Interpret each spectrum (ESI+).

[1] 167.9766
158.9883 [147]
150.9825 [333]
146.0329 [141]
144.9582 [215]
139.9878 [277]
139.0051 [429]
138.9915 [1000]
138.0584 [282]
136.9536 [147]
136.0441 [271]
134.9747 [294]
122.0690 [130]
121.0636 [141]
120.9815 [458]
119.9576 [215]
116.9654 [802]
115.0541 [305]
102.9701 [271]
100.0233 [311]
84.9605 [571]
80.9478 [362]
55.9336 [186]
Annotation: Unassigned. It comes off at 3.1 min.

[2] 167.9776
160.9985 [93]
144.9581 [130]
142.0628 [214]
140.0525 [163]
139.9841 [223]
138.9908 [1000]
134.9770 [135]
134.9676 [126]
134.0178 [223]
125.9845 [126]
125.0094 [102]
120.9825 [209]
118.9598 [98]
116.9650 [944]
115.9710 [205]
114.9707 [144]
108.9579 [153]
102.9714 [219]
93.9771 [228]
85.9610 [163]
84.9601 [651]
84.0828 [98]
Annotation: Likely inorganic or metal-containing ion. It comes off at 3.1 min.

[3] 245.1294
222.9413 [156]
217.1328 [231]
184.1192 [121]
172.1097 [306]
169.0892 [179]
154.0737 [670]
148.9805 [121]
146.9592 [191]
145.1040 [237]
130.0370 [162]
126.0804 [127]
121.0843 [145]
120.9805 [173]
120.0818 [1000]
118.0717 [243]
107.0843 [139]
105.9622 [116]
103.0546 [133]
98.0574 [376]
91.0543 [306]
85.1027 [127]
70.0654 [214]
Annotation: No annotation. It comes off at 3.1 min.

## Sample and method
Mass spectrometer: UHPLC-ESI-MS qTof
Study design: Metabolomic profiles of a worldwide collection of brown algae of the order Dictyotales were acquired to link chemistry to phylogeny and environment. Runs are individual algal specimens plus methanol blanks.
Run type: blank
Data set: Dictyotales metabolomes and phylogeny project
